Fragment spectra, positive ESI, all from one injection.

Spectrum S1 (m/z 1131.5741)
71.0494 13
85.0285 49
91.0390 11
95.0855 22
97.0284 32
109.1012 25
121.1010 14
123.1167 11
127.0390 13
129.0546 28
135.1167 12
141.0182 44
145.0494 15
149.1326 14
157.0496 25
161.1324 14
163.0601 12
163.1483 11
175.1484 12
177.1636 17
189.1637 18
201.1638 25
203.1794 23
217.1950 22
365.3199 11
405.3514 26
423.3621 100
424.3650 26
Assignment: Small ions: 163.1483 C12H19+, 161.1324 C12H17+, 149.1326 C11H17+, 135.1167 C10H15+, 123.1167 C9H15+, 121.1010 C9H13+, 109.1012 C8H13+, 95.0855 C7H11+, 91.0390 C3H7O3+, 85.0285 C4H5O2+, 71.0494 C4H7O+. No formula scored well. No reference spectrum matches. Retention time: 4.7 min.

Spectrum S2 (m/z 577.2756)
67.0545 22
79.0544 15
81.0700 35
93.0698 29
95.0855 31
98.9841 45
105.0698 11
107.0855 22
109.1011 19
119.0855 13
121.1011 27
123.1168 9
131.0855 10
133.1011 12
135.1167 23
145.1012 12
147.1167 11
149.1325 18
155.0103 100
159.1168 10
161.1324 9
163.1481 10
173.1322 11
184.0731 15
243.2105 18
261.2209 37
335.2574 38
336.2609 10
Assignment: Best ion formula, uncertain: C27H46O11P+. Retention time: 4.8 min.
Fragment ions: 67.0545 = C5H7+ | 79.0544 = C6H7+ | 81.0700 = C6H9+ | 93.0698 = C7H9+ | 95.0855 = C7H11+ | 98.9841 = H4O4P+ | 105.0698 = C8H9+ | 107.0855 = C8H11+ | 109.1011 = C8H13+ | 119.0855 = C9H11+ | 121.1011 = C9H13+ | 123.1168 = C9H15+ | 131.0855 = C10H11+ | 133.1011 = C10H13+ | 135.1167 = C10H15+ | 145.1012 = C11H13+ | 147.1167 = C11H15+ | 149.1325 = C11H17+ | 155.0103 = C3H8O5P+ | 159.1168 = C12H15+ | 161.1324 = C12H17+ | 163.1481 = C12H19+ | 173.1322 = C13H17+ | 184.0731 = C9H12O4+• | 243.2105 = C18H27+ | 261.2209 = C18H29O+ | 335.2574 = C21H35O3+

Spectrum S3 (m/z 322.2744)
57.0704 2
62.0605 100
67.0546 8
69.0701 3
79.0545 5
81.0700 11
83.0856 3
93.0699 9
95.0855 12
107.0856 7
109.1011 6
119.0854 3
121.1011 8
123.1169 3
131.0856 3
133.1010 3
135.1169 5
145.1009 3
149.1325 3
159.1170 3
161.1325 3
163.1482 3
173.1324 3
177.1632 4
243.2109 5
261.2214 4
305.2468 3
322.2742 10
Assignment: A weak lead: NAE 18:3, C20H35NO2, [M+H]+. Retention time: 4.8 min.
Fragment ions: 62.0605 = C2H8NO+ | 67.0546 = C5H7+ | 79.0545 = C6H7+ | 81.0700 = C6H9+ | 93.0699 = C7H9+ | 95.0855 = C7H11+ | 107.0856 = C8H11+ | 109.1011 = C8H13+ | 121.1011 = C9H13+ | 135.1169 = C10H15+ (C10H21NO2 lost) | 243.2109 = C18H27+ (C2H9NO2 lost) | 322.2742 = C20H36NO2+ precursor

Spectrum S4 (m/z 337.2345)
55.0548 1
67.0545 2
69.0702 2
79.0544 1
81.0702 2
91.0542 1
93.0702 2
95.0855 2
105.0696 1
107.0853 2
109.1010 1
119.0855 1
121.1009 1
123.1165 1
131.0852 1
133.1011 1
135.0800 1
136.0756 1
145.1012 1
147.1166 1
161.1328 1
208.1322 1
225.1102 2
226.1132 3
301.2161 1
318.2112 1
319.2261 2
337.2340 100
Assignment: C18H34NaO4+; most likely C18H34O4 as [M+Na]+. No structure assigned. Class: Fatty Acyls. Retention time: 4.7 min.
Fragment ions: 55.0548 = C4H7+ | 67.0545 = C5H7+ | 69.0702 = C5H9+ | 79.0544 = C6H7+ | 81.0702 = C6H9+ | 91.0542 = C7H7+ | 93.0702 = C7H9+ | 95.0855 = C7H11+ | 105.0696 = C8H9+ | 107.0853 = C8H11+ | 109.1010 = C8H13+ | 119.0855 = C9H11+ | 121.1009 = C9H13+ | 123.1165 = C9H15+ | 131.0852 = C10H11+ | 133.1011 = C10H13+ | 135.0800 = C9H11O+ | 145.1012 = C11H13+ (C7H21NaO4 lost) | 147.1166 = C11H15+ (C7H19NaO4 lost) | 161.1328 = C12H17+ (C6H17NaO4 lost) | 225.1102 = C10H18NaO4+ (C8H16 lost) | 319.2261 = C18H32NaO3+ (H2O lost) | 337.2340 = C18H34NaO4+ precursor

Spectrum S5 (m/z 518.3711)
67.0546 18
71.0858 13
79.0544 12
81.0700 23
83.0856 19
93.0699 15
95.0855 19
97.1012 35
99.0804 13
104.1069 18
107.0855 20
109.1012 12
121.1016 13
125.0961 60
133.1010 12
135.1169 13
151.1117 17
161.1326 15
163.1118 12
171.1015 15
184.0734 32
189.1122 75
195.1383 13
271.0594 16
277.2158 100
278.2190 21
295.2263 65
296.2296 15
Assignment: Small ions: 161.1326 C12H17+, 135.1169 C10H15+, 133.1010 C10H13+, 121.1016 C9H13+, 109.1012 C8H13+, 107.0855 C8H11+, 104.1069 C5H14NO+, 97.1012 C7H13+, 95.0855 C7H11+, 93.0699 C7H9+, 83.0856 C6H11+, 81.0700 C6H9+, 79.0544 C6H7+, 71.0858 C5H11+, 67.0546 C5H7+. No formula scored well. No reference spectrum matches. Retention time: 4.7 min.

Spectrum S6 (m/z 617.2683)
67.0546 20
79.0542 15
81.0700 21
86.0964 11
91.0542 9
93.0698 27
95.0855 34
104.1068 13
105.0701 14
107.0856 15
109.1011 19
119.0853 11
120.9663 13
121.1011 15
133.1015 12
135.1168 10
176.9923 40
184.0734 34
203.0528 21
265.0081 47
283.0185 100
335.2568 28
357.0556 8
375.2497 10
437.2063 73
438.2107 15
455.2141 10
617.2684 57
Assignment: Mass differences fit C6H10O5 to 455.2141, C6H12O6 to 437.2063. Small ions: 135.1168 C10H15+, 133.1015 C10H13+, 121.1011 C9H13+, 119.0853 C9H11+, 109.1011 C8H13+, 107.0856 C8H11+, 105.0701 C8H9+, 104.1068 C5H14NO+, 95.0855 C7H11+, 93.0698 C7H9+, 91.0542 C7H7+, 86.0964 C5H12N+, 81.0700 C6H9+, 79.0542 C6H7+, 67.0546 C5H7+. No formula scored well. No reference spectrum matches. Retention time: 4.8 min.

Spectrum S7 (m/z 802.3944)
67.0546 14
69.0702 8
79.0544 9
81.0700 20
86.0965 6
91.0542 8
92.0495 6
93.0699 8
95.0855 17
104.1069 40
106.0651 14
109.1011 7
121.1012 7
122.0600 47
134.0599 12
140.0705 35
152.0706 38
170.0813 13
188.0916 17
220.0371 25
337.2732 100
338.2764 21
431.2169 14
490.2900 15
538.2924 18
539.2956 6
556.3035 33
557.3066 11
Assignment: Small ions: 121.1012 C9H13+, 109.1011 C8H13+, 106.0651 C7H8N+, 104.1069 C5H14NO+, 95.0855 C7H11+, 93.0699 C7H9+, 92.0495 C6H6N+, 91.0542 C7H7+, 86.0965 C5H12N+, 81.0700 C6H9+, 79.0544 C6H7+, 69.0702 C5H9+, 67.0546 C5H7+. No formula scored well. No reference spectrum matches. Retention time: 4.9 min.

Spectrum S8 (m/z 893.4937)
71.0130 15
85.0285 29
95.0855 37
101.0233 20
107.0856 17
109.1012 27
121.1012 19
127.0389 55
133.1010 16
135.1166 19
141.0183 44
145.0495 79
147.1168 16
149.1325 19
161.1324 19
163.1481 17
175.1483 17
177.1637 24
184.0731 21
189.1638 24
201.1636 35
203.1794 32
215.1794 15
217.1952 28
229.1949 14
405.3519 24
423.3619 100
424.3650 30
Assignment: Best ion formula, uncertain: C47H73O16+. Retention time: 4.7 min.
Fragment ions: 71.0130 = C3H3O2+ | 85.0285 = C4H5O2+ | 95.0855 = C7H11+ | 101.0233 = C4H5O3+ | 107.0856 = C8H11+ | 109.1012 = C8H13+ | 121.1012 = C9H13+ | 127.0389 = C6H7O3+ | 133.1010 = C10H13+ | 135.1166 = C10H15+ | 141.0183 = C6H5O4+ | 145.0495 = C6H9O4+ | 147.1168 = C11H15+ | 149.1325 = C11H17+ | 161.1324 = C12H17+ | 163.1481 = C12H19+ | 175.1483 = C13H19+ | 177.1637 = C13H21+ | 184.0731 = C9H12O4+• | 189.1638 = C14H21+ | 201.1636 = C15H21+ | 203.1794 = C15H23+ | 215.1794 = C16H23+ | 217.1952 = C16H25+ | 229.1949 = C17H25+ | 405.3519 = C30H45+ | 423.3619 = C30H47O+

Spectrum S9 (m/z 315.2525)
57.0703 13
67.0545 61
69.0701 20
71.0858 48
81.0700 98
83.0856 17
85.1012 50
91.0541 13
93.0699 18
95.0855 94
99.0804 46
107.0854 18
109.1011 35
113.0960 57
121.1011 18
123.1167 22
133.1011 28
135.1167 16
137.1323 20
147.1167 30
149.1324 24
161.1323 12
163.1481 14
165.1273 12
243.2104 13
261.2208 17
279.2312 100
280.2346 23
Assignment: C18H35O4+; most likely C18H34O4 as [M+H]+. No structure assigned. Class: Fatty Acyls. Retention time: 4.8 min.
Fragment ions: 57.0703 = C4H9+ | 67.0545 = C5H7+ | 69.0701 = C5H9+ | 71.0858 = C5H11+ | 81.0700 = C6H9+ | 83.0856 = C6H11+ | 85.1012 = C6H13+ | 91.0541 = C7H7+ | 93.0699 = C7H9+ | 95.0855 = C7H11+ | 99.0804 = C6H11O+ | 107.0854 = C8H11+ | 109.1011 = C8H13+ | 113.0960 = C7H13O+ | 121.1011 = C9H13+ (C9H22O4 lost) | 123.1167 = C9H15+ (C9H20O4 lost) | 133.1011 = C10H13+ (C8H22O4 lost) | 135.1167 = C10H15+ (C8H20O4 lost) | 137.1323 = C10H17+ (C8H18O4 lost) | 147.1167 = C11H15+ (C7H20O4 lost) | 149.1324 = C11H17+ (C7H18O4 lost) | 161.1323 = C12H17+ (C6H18O4 lost) | 163.1481 = C12H19+ (C6H16O4 lost) | 165.1273 = C11H17O+ (C7H18O3 lost) | 243.2104 = C18H27+ (H8O4 lost) | 261.2208 = C18H29O+ (3 H2O lost) | 279.2312 = C18H31O2+ (2 H2O lost)

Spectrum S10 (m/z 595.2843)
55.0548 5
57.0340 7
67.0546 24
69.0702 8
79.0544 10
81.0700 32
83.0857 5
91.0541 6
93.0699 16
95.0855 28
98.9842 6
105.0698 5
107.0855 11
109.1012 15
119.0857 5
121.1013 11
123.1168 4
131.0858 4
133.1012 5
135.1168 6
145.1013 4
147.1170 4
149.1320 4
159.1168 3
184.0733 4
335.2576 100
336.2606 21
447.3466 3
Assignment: A weak lead: LPI 18:3, C27H47O12P, [M+H]+. Retention time: 4.8 min.
Fragment ions: 55.0548 = C4H7+ | 57.0340 = C3H5O+ | 67.0546 = C5H7+ | 69.0702 = C5H9+ | 79.0544 = C6H7+ | 81.0700 = C6H9+ | 83.0857 = C6H11+ | 91.0541 = C7H7+ | 93.0699 = C7H9+ | 95.0855 = C7H11+ | 98.9842 = H4O4P+ | 105.0698 = C8H9+ | 107.0855 = C8H11+ | 109.1012 = C8H13+ | 119.0857 = C9H11+ | 121.1013 = C9H13+ | 131.0858 = C10H11+ | 133.1012 = C10H13+ | 135.1168 = C10H15+ | 147.1170 = C11H15+ | 149.1320 = C11H17+ | 335.2576 = C21H35O3+

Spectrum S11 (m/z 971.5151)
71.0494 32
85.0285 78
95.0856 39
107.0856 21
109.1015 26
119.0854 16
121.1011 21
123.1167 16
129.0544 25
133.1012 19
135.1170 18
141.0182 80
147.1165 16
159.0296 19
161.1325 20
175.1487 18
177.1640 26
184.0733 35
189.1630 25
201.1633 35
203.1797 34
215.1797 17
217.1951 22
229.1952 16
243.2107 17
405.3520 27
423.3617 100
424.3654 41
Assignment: Small ions: 161.1325 C12H17+, 147.1165 C11H15+, 135.1170 C10H15+, 133.1012 C10H13+, 123.1167 C9H15+, 121.1011 C9H13+, 119.0854 C9H11+, 109.1015 C8H13+, 107.0856 C8H11+, 95.0856 C7H11+, 85.0285 C4H5O2+, 71.0494 C4H7O+. No formula scored well. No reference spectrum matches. Retention time: 4.9 min.

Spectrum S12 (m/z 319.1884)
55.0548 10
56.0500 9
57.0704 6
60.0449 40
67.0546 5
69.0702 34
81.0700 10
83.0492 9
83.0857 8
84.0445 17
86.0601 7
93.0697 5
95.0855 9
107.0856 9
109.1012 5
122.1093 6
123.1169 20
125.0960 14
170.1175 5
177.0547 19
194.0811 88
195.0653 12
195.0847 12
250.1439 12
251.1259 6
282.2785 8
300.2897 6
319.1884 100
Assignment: Best ion formula, uncertain: C17H28NaO4+. The call may need more than this one scan. Retention time: 4.9 min.

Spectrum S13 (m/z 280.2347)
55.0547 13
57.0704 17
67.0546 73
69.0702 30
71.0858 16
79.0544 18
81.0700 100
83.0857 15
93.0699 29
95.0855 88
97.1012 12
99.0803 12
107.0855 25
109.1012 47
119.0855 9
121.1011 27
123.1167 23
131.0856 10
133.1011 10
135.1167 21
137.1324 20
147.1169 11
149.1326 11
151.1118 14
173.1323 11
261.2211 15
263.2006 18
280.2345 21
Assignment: Best ion formula, uncertain: C18H31O2+. The selected precursor is its M+1 isotope peak. Retention time: 4.9 min.

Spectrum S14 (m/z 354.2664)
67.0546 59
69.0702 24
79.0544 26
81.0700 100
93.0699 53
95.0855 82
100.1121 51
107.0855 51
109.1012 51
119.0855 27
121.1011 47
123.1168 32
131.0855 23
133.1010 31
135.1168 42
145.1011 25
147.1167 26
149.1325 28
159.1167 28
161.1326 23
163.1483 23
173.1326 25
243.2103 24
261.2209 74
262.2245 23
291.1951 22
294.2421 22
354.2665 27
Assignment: C20H36NO4+; most likely C20H35NO4 as [M+H]+. No structure assigned. Retention time: 4.8 min.
Fragment ions: 67.0546 = C5H7+ | 69.0702 = C5H9+ | 79.0544 = C6H7+ | 81.0700 = C6H9+ | 93.0699 = C7H9+ | 95.0855 = C7H11+ | 100.1121 = C6H14N+ | 107.0855 = C8H11+ | 109.1012 = C8H13+ | 119.0855 = C9H11+ | 121.1011 = C9H13+ | 123.1168 = C9H15+ | 131.0855 = C10H11+ | 133.1010 = C10H13+ | 135.1168 = C10H15+ | 145.1011 = C11H13+ | 147.1167 = C11H15+ | 149.1325 = C11H17+ | 159.1167 = C12H15+ (C8H21NO4 lost) | 161.1326 = C12H17+ (C8H19NO4 lost) | 163.1483 = C12H19+ (C8H17NO4 lost) | 173.1326 = C13H17+ (C7H19NO4 lost) | 243.2103 = C18H27+ (C2H9NO4 lost) | 261.2209 = C18H29O+ (C2H7NO3 lost) | 291.1951 = C18H27O3+ (C2H9NO lost) | 294.2421 = C18H32NO2+ (C2H4O2 lost) | 354.2665 = C20H36NO4+ precursor

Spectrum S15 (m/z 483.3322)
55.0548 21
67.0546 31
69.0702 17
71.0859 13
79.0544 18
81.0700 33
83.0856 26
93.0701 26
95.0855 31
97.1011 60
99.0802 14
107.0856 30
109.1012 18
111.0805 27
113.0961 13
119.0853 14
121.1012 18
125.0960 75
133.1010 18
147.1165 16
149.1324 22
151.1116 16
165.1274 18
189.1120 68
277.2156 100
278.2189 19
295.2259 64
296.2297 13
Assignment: Best ion formula, uncertain: C27H47O7+. The call may need more than this one scan. Retention time: 4.7 min.
Fragment ions: 55.0548 = C4H7+ | 67.0546 = C5H7+ | 69.0702 = C5H9+ | 71.0859 = C5H11+ | 79.0544 = C6H7+ | 81.0700 = C6H9+ | 83.0856 = C6H11+ | 93.0701 = C7H9+ | 95.0855 = C7H11+ | 97.1011 = C7H13+ | 99.0802 = C6H11O+ | 107.0856 = C8H11+ | 109.1012 = C8H13+ | 111.0805 = C7H11O+ | 113.0961 = C7H13O+ | 119.0853 = C9H11+ | 121.1012 = C9H13+ | 125.0960 = C8H13O+ | 133.1010 = C10H13+ | 147.1165 = C11H15+ | 149.1324 = C11H17+ | 151.1116 = C10H15O+ | 165.1274 = C11H17O+ | 189.1120 = C9H17O4+ | 277.2156 = C18H29O2+ | 295.2259 = C18H31O3+ (C9H16O4 lost)

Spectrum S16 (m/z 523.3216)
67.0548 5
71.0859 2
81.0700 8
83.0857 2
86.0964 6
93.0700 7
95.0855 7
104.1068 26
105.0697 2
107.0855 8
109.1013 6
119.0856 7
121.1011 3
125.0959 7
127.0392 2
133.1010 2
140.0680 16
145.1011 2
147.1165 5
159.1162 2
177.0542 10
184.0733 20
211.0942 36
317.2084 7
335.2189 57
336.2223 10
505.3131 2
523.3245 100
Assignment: Small ions: 147.1165 C11H15+, 121.1011 C9H13+, 119.0856 C9H11+, 109.1013 C8H13+, 107.0855 C8H11+, 104.1068 C5H14NO+, 95.0855 C7H11+, 93.0700 C7H9+, 86.0964 C5H12N+, 81.0700 C6H9+, 67.0548 C5H7+. No formula scored well. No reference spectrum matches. Retention time: 4.7 min.

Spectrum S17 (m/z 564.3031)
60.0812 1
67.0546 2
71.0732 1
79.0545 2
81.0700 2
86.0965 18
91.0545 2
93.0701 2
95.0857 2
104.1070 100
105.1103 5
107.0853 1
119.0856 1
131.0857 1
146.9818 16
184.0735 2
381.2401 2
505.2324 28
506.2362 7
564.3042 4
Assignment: A weak lead: LPC 20:5, C28H48NO7P, [M+Na]+. Retention time: 4.9 min.
Fragment ions: 86.0965 = C5H12N+ | 104.1070 = C5H14NO+ | 146.9818 = C2H5NaO4P+ | 505.2324 = C25H39NaO7P+ (C3H9N lost) | 564.3042 = C28H48NNaO7P+ precursor

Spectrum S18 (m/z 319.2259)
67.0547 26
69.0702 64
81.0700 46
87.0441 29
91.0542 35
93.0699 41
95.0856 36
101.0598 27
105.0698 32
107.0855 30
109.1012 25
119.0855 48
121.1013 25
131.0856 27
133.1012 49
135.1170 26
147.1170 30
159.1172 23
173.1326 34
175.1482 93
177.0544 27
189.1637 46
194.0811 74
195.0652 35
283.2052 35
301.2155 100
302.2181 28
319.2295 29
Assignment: Mass differences fit H2O to 301.2155, 2 H2O to 283.2052. Small ions: 173.1326 C13H17+, 159.1172 C12H15+, 147.1170 C11H15+, 135.1170 C10H15+, 133.1012 C10H13+, 131.0856 C10H11+, 121.1013 C9H13+, 119.0855 C9H11+, 109.1012 C8H13+, 107.0855 C8H11+, 105.0698 C8H9+, 95.0856 C7H11+, 93.0699 C7H9+, 91.0542 C7H7+, 87.0441 C4H7O2+, 81.0700 C6H9+, 69.0702 C5H9+, 67.0547 C5H7+. No formula scored well. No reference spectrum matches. Retention time: 4.9 min.

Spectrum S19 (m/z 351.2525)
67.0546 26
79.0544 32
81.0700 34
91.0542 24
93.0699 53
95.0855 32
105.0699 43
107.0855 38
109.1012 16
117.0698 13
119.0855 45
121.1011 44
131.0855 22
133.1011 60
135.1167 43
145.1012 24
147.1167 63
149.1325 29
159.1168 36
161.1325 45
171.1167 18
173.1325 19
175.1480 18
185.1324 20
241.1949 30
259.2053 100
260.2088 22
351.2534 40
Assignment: C21H35O4+; most likely C21H34O4 as [M+H]+. No structure assigned. Retention time: 4.8 min.
Fragment ions: 67.0546 = C5H7+ | 79.0544 = C6H7+ | 81.0700 = C6H9+ | 91.0542 = C7H7+ | 93.0699 = C7H9+ | 95.0855 = C7H11+ | 105.0699 = C8H9+ | 107.0855 = C8H11+ | 109.1012 = C8H13+ | 117.0698 = C9H9+ | 119.0855 = C9H11+ | 121.1011 = C9H13+ | 131.0855 = C10H11+ | 133.1011 = C10H13+ | 135.1167 = C10H15+ | 145.1012 = C11H13+ | 147.1167 = C11H15+ | 149.1325 = C11H17+ | 159.1168 = C12H15+ (C9H20O4 lost) | 161.1325 = C12H17+ (C9H18O4 lost) | 171.1167 = C13H15+ (C8H20O4 lost) | 173.1325 = C13H17+ (C8H18O4 lost) | 175.1480 = C13H19+ (C8H16O4 lost) | 185.1324 = C14H17+ (C7H18O4 lost) | 241.1949 = C18H25+ (C3H10O4 lost) | 259.2053 = C18H27O+ (C3H8O3 lost) | 351.2534 = C21H35O4+ precursor

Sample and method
Species: Mus musculus
MS platform: Q Exactive
Preparation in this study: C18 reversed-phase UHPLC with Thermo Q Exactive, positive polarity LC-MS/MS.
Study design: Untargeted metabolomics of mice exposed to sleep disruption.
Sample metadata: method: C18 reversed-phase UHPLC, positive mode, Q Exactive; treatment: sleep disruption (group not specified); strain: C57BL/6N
Data set: ONR MouseStudy
